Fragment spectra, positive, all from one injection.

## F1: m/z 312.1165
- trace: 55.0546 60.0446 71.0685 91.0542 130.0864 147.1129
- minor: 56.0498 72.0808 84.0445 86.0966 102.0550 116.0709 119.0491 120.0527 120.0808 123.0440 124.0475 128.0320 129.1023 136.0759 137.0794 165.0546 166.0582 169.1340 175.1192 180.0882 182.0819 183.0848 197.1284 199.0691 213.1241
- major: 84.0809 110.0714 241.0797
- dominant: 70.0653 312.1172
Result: Main product ions: 241.0797 C8H14N2NaO5+, 110.0714 C5H8N3+, 84.0809 C5H10N+, 70.0653 C4H8N+. Ion C11H19N3NaO6+, likely [M+Na]+ of C11H19N3O6; structure open. Confidence 0.86. Elutes at 0.8 min.

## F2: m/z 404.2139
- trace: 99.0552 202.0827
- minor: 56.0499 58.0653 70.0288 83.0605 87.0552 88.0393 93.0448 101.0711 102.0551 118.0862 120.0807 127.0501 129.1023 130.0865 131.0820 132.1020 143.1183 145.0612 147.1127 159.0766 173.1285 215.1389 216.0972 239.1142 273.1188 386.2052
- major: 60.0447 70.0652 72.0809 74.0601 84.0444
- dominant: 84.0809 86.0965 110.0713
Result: Main product ions: 110.0713 C5H8N3+, 86.0965 C5H12N+, 84.0809 C5H10N+, 84.0444 C4H6NO+. Ion formula probably C16H30N5O7+. Confidence 0.69. Elutes at 1.4 min.

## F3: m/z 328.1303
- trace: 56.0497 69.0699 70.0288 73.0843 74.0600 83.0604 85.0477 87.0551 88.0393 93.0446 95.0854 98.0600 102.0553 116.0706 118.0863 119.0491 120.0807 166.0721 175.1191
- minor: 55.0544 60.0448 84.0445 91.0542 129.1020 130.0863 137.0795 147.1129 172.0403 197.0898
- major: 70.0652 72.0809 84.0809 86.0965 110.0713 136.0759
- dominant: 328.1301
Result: Ion C12H23N3NaO4S+, likely [M+Na]+ of C12H23N3O4S; structure open. Likely class: Carboxylic acids and derivatives. Another ion of the same compound would help confirm this. Confidence 0.88. Elutes at 2.1 min.

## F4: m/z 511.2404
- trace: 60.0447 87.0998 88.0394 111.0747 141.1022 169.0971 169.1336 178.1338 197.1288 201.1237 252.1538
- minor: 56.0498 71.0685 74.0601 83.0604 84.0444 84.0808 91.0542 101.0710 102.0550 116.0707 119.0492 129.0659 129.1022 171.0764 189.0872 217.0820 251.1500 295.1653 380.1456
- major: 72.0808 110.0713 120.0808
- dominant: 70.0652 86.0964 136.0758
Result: Candidate ion formulas, none certain: C23H35N4O9+, score 0.11. By mass alone: 136.0758 C8H10NO+, 86.0964 C5H12N+, 70.0652 C4H8N+. Elutes at 2.4 min.

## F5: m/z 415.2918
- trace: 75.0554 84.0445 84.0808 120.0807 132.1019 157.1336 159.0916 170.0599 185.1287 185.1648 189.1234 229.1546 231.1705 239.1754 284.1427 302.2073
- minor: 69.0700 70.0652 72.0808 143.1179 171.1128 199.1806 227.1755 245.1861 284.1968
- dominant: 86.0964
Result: Main product ions: 245.1861 C12H25N2O3+, 143.1179 C7H15N2O+, 86.0964 C5H12N+, 70.0652 C4H8N+. [M+H]+ of C20H38N4O5; a weak lead is CC(C)CC(NC(=O)C(CC(C)C)NC(=O)C(NC(=O)C(C)N)C(C)C)C(=O)O or something close to it. Likely class: Polypeptides. Confidence 0.51. Elutes at 2.5 min.

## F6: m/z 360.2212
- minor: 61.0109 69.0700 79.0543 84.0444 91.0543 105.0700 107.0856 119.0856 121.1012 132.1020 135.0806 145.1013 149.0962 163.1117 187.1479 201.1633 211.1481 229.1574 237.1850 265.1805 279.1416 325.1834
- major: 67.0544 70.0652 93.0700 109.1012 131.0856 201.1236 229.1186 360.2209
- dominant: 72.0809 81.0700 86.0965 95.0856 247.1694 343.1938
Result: Candidate ion formulas, none certain: C18H34NO4S+, score 0.25. Losses from the precursor: NH3 to 343.1938, H2O + NH3 to 325.1834. By mass alone: 86.0965 C5H12N+, 81.0700 C6H9+, 72.0809 C4H10N+. Elutes at 2.6 min.

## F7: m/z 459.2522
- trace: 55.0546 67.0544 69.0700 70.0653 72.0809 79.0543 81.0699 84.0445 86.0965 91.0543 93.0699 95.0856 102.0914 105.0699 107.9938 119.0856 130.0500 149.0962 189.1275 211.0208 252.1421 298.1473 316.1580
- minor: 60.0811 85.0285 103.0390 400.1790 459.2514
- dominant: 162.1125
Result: Candidate ion formulas, none certain: C22H39N2O6S+, score 0.62. Top candidate: [M+H]+ of C22H38N2O6S. Under C22H39N2O6S+: peaks explained: 162.1125 C7H16NO3+, 103.0390 C4H7O3+. Elutes at 2.7 min.

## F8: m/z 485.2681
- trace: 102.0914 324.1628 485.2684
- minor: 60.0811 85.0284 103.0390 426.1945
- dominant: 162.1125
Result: Ion formula probably C27H42NaO4S+. Another ion of the same compound would help confirm this. Some main peaks are unassigned, so the spectrum may be mixed. Elutes at 2.8 min.

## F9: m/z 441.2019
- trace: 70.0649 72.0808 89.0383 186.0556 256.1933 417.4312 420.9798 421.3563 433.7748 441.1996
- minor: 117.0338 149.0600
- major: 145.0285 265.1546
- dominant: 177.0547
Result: Assigned ions: 177.0547 C10H9O3+, 145.0285 C9H5O2+. [M+H]+ of C24H28N2O6, probably Diferuloyl putrescine, COc1cc(C=CC(=O)NCCCCNC(=O)C=Cc2ccc(O)c(OC)c2)ccc1O. Likely class: Cinnamic acids and derivatives. Confidence 0.86. Elutes at 3.8 min.
Candidates for C24H28N2O6 [M+H]+, with the chance of each: 0.86 Diferuloyl putrescine, COc1cc(C=CC(=O)NCCCCNC(=O)C=Cc2ccc(O)c(OC)c2)ccc1O; 0.14 not listed

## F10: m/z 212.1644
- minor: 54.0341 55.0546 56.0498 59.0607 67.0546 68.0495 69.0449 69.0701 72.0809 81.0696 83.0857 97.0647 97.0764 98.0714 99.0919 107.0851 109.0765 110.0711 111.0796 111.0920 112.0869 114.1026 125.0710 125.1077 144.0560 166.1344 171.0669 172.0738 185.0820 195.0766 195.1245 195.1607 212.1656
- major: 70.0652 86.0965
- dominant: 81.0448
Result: Fragments: 86.0965 C5H12N+, 70.0652 C4H8N+. Ion formula probably C12H22NO2+. Elutes at 4.9 min.

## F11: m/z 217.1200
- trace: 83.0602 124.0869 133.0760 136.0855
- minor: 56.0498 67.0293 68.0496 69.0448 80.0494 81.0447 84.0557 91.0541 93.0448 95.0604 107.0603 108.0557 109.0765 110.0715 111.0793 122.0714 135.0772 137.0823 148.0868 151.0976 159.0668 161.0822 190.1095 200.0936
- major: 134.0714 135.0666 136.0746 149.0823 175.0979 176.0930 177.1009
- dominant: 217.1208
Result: Fragments: 176.0930 C8H10N5+, 175.0979 C9H11N4+, 149.0823 C7H9N4+, 135.0666 C6H7N4+, 134.0714 C7H8N3+, 110.0715 C5H8N3+. Ion formula probably C10H13N6+. Confidence 0.74. Elutes at 5.5 min.

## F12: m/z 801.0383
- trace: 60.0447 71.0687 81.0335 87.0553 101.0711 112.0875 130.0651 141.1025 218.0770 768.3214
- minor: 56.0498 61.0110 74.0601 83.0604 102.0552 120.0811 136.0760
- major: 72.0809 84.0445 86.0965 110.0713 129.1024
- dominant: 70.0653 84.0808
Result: By mass alone: 86.0965 C5H12N+, 84.0808 C5H10N+, 70.0653 C4H8N+. Elutes at 6.2 min.

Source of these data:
Sample origin: Mus musculus
Acquired on: Q Exactive
Preparation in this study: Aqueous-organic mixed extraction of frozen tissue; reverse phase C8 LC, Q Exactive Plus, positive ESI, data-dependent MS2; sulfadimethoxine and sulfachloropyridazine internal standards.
Treatment: Trypanosoma cruzi infection
Material: cecum tissue
Health: Chagas disease
Time: 89 days post infection
Method: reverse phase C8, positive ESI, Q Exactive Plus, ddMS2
Project: Mice GIMap Large-Intestine Positive
Repository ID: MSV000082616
